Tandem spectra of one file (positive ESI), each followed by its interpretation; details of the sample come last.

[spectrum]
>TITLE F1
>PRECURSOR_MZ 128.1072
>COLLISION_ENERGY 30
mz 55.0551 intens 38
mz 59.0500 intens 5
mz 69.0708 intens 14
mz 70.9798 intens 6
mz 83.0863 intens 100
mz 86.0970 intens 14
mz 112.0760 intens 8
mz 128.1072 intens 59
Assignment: [M+H]+ of C7H13NO; best candidate, uncertain: N-Cyclohexylformamide, O=CNC1CCCCC1. Confidence 0.54. Elutes at 9.7 min.
Peak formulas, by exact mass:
- 128.1072 C7H14NO+ precursor
- 112.0760 C6H10NO+ loss of CH4
- 86.0970 C5H12N+ loss of C2H2O
- 83.0863 C6H11+ loss of CH3NO
- 69.0708 C5H9+ loss of C2H5NO
- 59.0500 C3H7O+ loss of C4H7N
- 55.0551 C4H7+ loss of C3H7NO
Possible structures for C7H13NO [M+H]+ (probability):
- N-Cyclohexylformamide, O=CNC1CCCCC1, p=0.54
- Cyclohexanecarboxamide, NC(=O)C1CCCCC1, p=0.04
- not listed, p=0.42

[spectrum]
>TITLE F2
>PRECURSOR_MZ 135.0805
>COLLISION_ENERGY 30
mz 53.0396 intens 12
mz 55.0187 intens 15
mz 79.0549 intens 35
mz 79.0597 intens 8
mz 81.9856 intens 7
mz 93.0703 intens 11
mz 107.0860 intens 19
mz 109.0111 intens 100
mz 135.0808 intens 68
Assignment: The ion is C9H11O+. Elutes at 9.1 min.

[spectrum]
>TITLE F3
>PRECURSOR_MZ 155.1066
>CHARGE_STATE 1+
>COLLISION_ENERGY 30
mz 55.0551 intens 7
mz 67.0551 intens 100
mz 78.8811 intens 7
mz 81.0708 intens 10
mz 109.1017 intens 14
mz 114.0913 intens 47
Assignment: Likely formula C9H14O2 ([M+H]+, ion C9H15O2+). Confidence 0.86. Elutes at 9.3 min.
Peak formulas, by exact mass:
- 109.1017 C8H13+ loss of CH2O2
- 81.0708 C6H9+ loss of C3H6O2
- 67.0551 C5H7+ loss of C4H8O2
- 55.0551 C4H7+

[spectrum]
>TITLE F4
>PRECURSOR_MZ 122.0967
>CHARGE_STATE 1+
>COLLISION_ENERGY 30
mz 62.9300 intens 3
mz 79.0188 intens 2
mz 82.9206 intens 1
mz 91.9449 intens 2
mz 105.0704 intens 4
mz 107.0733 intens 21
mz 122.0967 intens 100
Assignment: Likely formula C8H11N ([M+H]+, ion C8H12N+). Confidence 0.72. Elutes at 10.7 min.
Peak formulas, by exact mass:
- 122.0967 C8H12N+ precursor
- 107.0733 C7H9N+•
- 105.0704 C8H9+ loss of NH3
Possible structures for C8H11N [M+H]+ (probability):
- 3,5-Xylidine, Cc1cc(C)cc(N)c1, p=0.30
- N,N-Dimethylaniline, CN(C)c1ccccc1, p=0.13
- 2,4-Dimethylaniline, Cc1ccc(N)c(C)c1, p=0.10
- 2,5-Xylidine, Cc1ccc(C)c(N)c1, p=0.09
- not listed, p=0.38

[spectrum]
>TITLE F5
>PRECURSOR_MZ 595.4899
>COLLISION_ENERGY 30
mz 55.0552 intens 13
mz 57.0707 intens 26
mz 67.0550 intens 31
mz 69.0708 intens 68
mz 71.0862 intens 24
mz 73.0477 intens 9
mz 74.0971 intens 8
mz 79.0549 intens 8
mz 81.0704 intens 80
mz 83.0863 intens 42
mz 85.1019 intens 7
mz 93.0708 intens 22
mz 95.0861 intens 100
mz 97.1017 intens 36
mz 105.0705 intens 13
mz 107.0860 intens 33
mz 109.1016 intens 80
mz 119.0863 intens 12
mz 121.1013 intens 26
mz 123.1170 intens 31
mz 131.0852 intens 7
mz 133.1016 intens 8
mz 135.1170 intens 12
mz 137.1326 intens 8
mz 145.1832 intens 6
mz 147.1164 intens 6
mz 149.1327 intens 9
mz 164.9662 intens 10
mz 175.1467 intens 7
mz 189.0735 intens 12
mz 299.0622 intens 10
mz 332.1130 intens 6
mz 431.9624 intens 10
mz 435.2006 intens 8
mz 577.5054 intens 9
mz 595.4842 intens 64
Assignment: Low-mass fragments fit 149.1327 C11H17+, 137.1326 C10H17+, 135.1170 C10H15+, 133.1016 C10H13+, 123.1170 C9H15+, 121.1013 C9H13+, 119.0863 C9H11+, 109.1016 C8H13+, 107.0860 C8H11+, 105.0705 C8H9+, 97.1017 C7H13+, 95.0861 C7H11+, 93.0708 C7H9+, 85.1019 C6H13+, 83.0863 C6H11+, 81.0704 C6H9+, 79.0549 C6H7+, 74.0971 C4H12N+, 71.0862 C5H11+, 69.0708 C5H9+, 67.0550 C5H7+, 57.0707 C4H9+, 55.0552 C4H7+. No confident formula. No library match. Elutes at 11.1 min.

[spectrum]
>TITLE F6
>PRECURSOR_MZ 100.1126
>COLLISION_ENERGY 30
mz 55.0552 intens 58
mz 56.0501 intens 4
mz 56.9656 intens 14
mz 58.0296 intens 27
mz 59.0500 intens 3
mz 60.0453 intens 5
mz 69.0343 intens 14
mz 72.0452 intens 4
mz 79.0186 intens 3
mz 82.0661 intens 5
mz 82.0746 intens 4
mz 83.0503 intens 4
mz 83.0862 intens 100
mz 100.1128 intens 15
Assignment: The ion is C6H14N+. Class: Organonitrogen compounds. A better scan would help confirm this. Confidence 0.98. The spectrum may be mixed. Elutes at 8.4 min.
Peak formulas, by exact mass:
- 100.1128 C6H14N+ precursor
- 83.0862 C6H11+ loss of NH3
- 55.0552 C4H7+ loss of C2H7N

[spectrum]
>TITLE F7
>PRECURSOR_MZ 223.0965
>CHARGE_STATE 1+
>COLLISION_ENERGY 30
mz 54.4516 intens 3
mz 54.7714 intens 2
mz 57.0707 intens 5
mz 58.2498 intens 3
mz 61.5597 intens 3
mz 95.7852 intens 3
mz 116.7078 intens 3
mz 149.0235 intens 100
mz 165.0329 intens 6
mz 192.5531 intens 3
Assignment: The ion is C12H15O4+. Confidence 1.00. Elutes at 8.9 min.
Peak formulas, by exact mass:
- 149.0235 C8H5O3+ loss of C4H10O
- 57.0707 C4H9+
Possible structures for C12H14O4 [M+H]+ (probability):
- Monobutyl phthalate, CCCCOC(=O)c1ccccc1C(=O)O, p=0.14
- Diethyl phthalate, CCOC(=O)c1ccccc1C(=O)OCC, p=0.11
- not listed, p=0.75

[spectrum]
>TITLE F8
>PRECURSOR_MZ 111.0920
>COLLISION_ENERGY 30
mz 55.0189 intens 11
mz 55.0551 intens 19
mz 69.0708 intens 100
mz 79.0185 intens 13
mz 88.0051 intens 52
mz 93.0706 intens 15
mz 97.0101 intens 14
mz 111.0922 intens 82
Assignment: Tentative composition C6H11N2+. Confidence 0.59. The spectrum may be mixed. Elutes at 9.4 min.
Peak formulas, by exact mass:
- 111.0922 C6H11N2+ precursor
- 69.0708 C5H9+ loss of CH2N2
- 55.0551 C4H7+ loss of C2H4N2

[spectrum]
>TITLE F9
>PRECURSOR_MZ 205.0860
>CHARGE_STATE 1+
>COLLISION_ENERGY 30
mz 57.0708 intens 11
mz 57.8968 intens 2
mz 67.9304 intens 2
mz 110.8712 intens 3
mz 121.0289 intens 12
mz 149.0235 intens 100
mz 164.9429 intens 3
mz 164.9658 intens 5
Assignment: [M+H-H2O]+ of C12H14O4; probably Monobutyl phthalate, CCCCOC(=O)c1ccccc1C(=O)O or a near isomer. Confidence 0.86. Elutes at 11.1 min.
Peak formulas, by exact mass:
- 149.0235 C8H5O3+ loss of C4H8
- 121.0289 C7H5O2+ loss of C5H8O
- 57.0708 C4H9+
Possible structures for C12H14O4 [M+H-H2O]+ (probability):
- Monobutyl phthalate, CCCCOC(=O)c1ccccc1C(=O)O, p=0.41
- not listed, p=0.59

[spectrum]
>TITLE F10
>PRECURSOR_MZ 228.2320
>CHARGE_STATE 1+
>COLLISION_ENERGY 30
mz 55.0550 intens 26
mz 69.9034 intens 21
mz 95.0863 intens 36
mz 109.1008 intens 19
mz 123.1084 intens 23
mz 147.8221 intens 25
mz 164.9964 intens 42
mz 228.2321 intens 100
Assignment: Tentative composition C14H30NO+. A better scan would help confirm this. Elutes at 9.6 min.

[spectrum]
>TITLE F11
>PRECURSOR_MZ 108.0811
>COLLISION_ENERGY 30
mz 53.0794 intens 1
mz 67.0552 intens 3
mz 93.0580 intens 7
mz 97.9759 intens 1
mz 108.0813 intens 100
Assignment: Tentative composition C7H10N+. Confidence 0.86. Elutes at 9.3 min.
Peak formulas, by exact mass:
- 108.0813 C7H10N+ precursor
- 93.0580 C6H7N+•
- 67.0552 C5H7+ loss of C2H3N

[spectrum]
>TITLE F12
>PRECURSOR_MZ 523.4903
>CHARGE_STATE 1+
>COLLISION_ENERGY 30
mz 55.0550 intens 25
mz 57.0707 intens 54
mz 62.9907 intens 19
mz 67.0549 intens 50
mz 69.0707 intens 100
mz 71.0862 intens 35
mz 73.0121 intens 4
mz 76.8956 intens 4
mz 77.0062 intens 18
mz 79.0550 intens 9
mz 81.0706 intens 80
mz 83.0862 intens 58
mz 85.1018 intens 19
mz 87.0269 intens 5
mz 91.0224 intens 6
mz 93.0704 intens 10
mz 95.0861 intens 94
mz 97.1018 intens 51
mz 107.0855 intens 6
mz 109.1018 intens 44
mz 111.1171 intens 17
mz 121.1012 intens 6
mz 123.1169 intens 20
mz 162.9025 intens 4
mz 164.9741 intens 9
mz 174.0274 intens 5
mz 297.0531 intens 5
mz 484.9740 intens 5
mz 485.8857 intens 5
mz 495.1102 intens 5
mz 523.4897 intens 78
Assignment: Candidate ion formulas, none certain: C34H67OS+ 0.52. If right, neutral C34H66OS, [M+H]+. Under C34H67OS+: assigned ions: 123.1169 C9H15+, 121.1012 C9H13+, 111.1171 C8H15+, 109.1018 C8H13+, 107.0855 C8H11+, 97.1018 C7H13+, 95.0861 C7H11+, 93.0704 C7H9+, 91.0224 C3H7OS+, 87.0269 C4H7S+, 85.1018 C6H13+, 83.0862 C6H11+, 81.0706 C6H9+, 79.0550 C6H7+, 77.0062 C2H5OS+, 71.0862 C5H11+, 69.0707 C5H9+, 67.0549 C5H7+, 62.9907 CH3OS+, 57.0707 C4H9+, 55.0550 C4H7+. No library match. Elutes at 10.8 min.

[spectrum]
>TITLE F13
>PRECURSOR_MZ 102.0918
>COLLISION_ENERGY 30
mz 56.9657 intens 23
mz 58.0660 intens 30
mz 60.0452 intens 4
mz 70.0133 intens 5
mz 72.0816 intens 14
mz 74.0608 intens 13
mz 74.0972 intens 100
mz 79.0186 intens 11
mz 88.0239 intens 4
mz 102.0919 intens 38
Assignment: Tentative composition C5H12NO+. Confidence 0.83. The spectrum may be mixed. Elutes at 9.2 min.
Peak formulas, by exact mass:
- 102.0919 C5H12NO+ precursor
- 74.0972 C4H12N+ loss of CO
- 74.0608 C3H8NO+ loss of C2H4
- 72.0816 C4H10N+ loss of CH2O
- 60.0452 C2H6NO+ loss of C3H6
- 58.0660 C3H8N+ loss of C2H4O

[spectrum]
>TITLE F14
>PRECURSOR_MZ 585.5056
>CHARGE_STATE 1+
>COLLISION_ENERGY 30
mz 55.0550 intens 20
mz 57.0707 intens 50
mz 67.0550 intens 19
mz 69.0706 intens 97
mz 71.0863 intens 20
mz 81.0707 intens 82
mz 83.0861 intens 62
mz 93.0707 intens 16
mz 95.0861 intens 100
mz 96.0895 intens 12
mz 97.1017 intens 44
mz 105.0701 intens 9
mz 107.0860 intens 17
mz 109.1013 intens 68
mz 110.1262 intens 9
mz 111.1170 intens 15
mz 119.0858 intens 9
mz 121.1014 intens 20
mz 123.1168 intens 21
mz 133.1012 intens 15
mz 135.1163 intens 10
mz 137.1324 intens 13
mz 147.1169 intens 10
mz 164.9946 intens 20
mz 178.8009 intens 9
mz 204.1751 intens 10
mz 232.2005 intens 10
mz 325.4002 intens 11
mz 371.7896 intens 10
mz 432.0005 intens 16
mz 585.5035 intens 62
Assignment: Low-mass fragments fit 147.1169 C11H15+, 137.1324 C10H17+, 133.1012 C10H13+, 123.1168 C9H15+, 121.1014 C9H13+, 119.0858 C9H11+, 111.1170 C8H15+, 109.1013 C8H13+, 107.0860 C8H11+, 105.0701 C8H9+, 97.1017 C7H13+, 95.0861 C7H11+, 93.0707 C7H9+, 83.0861 C6H11+, 81.0707 C6H9+, 71.0863 C5H11+, 69.0706 C5H9+, 67.0550 C5H7+, 57.0707 C4H9+, 55.0550 C4H7+. Candidate ion formulas, none certain: C39H69OS+ 0.19. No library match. Elutes at 10.4 min.

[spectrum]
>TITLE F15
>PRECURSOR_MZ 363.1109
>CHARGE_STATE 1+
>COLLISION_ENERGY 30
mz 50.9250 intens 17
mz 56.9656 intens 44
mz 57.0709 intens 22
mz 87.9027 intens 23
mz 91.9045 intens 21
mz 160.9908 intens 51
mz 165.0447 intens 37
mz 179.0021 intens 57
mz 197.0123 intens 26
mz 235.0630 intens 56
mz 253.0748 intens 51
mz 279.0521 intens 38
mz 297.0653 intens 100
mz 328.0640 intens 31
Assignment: Low-mass fragments fit 57.0709 C4H9+. Candidate ion formulas, none certain: C18H20ClN2O4+ 0.15. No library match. Elutes at 8.8 min.

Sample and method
Sample origin: Homo sapiens
Acquired on: Thermo Q Exactive Orbitrap
Time: 24 h
Strain: 5637 bladder cancer cell line
Treatment: normoxia (control)
Method: positive mode, reversed phase
Material: cultured cells
Sample: sample source: 5637 cells
Project: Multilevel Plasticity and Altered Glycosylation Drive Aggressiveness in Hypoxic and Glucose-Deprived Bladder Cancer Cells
